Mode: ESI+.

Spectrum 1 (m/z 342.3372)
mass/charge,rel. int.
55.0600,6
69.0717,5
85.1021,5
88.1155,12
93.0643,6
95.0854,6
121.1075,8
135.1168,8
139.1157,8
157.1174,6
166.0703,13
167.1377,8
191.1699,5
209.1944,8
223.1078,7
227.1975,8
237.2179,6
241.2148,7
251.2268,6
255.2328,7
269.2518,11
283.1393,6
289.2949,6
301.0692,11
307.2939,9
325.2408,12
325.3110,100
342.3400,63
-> Precursor loses NH3 to 325.3110. Fragments with one fitting formula: 135.1168 C10H15+, 95.0854 C7H11+, 85.1021 C6H13+. Ranked ion formulas (unconfirmed): C21H44NO2+ (24% of fragment height). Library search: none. Elutes at 4.0 min.

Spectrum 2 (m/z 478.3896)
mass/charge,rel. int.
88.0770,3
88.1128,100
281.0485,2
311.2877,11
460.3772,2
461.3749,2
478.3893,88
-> Tentative composition C29H52NO4+. (p = 0.87). Elutes at 3.8 min.
Peak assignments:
  478.3893: C29H52NO4+ (precursor)
  88.1128: C5H14N+

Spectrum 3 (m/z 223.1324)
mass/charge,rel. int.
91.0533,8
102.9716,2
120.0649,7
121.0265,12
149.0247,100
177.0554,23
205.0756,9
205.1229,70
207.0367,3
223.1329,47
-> C13H19O3+; most likely C13H18O3 as [M+H]+. No structure assigned. Some main peaks are unassigned, so the spectrum may be mixed. Elutes at 3.7 min.

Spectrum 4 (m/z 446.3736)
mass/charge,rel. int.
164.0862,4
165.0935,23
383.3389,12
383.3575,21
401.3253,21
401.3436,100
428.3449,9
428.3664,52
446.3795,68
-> Ranked ion formulas (unconfirmed): C27H48N3O2+ (55% of fragment height). Top candidate: [M+H]+ of C27H47N3O2. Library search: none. Elutes at 3.6 min.

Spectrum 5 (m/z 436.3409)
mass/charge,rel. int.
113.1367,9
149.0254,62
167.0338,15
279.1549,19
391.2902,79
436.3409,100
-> Tentative composition C26H46NO4+. The call may need more than this one scan. Elutes at 3.6 min.

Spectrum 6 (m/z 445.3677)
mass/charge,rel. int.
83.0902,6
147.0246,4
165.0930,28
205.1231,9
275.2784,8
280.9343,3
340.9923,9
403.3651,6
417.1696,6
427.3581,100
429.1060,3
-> Tentative composition C29H49O3+. This scan alone may not settle the call. (p = 0.79). Elutes at 3.8 min.
Peak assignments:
  427.3581: C29H47O2+ (loss of H2O)
  205.1231: C13H17O2+

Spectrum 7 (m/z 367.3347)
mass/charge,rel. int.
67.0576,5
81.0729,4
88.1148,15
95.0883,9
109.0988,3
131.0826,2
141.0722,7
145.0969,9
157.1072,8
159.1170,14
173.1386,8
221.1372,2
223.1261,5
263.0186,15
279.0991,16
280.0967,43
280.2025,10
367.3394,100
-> Fragments with one fitting formula: 159.1170 C12H15+, 145.0969 C6H13N2O2+. No confident formula. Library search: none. Elutes at 3.7 min.

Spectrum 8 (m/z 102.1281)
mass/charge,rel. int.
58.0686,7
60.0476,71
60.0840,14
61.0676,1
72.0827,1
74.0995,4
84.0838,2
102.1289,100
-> Tentative composition C6H16N+. Elutes at 4.0 min.

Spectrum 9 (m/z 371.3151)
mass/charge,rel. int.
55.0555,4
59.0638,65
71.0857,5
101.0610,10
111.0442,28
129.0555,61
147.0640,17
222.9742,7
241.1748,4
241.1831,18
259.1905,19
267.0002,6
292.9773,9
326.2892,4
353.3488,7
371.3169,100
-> Composition C22H43O4+; not identified further. This scan alone may not settle the call. Elutes at 4.2 min.

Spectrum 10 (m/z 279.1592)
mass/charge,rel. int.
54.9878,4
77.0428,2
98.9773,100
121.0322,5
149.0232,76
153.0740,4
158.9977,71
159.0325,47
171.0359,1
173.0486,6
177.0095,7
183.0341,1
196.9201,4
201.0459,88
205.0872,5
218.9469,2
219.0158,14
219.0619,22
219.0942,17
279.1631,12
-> Likely calcium adduct ion: CaC10H27N2O4+. (p = 0.73). Elutes at 4.0 min.

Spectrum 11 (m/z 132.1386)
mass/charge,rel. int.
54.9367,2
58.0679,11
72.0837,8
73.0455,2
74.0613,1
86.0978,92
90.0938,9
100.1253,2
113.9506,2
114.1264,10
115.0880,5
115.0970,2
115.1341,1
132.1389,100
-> Tentative composition C7H18NO+. This scan alone may not settle the call. Elutes at 3.8 min.

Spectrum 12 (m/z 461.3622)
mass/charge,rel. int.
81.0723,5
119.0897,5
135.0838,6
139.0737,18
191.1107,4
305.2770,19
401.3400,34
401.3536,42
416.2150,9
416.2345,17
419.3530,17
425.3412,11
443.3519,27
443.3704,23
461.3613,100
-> Tentative composition C29H49O4+. Another ion of the same compound would help confirm this. Elutes at 3.7 min.

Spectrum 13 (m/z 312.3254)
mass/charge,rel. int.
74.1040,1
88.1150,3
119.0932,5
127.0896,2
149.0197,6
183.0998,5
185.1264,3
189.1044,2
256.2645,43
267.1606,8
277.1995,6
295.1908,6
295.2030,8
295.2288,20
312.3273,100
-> Tentative composition C20H42NO+. Elutes at 3.7 min.

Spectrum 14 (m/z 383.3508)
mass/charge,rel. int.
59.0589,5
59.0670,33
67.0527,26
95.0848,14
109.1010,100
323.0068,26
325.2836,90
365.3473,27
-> Tentative composition C24H47O3+. This scan alone may not settle the call. Elutes at 3.6 min.

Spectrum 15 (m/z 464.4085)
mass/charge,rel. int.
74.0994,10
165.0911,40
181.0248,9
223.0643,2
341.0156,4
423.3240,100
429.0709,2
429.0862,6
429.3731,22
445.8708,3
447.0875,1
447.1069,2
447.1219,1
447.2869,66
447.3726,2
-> Tentative composition C29H54NO3+. This scan alone may not settle the call. Some main peaks are unassigned, so the spectrum may be mixed. Elutes at 3.6 min.

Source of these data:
Method: positive ion mode
Run type: pooled QC
Dataset: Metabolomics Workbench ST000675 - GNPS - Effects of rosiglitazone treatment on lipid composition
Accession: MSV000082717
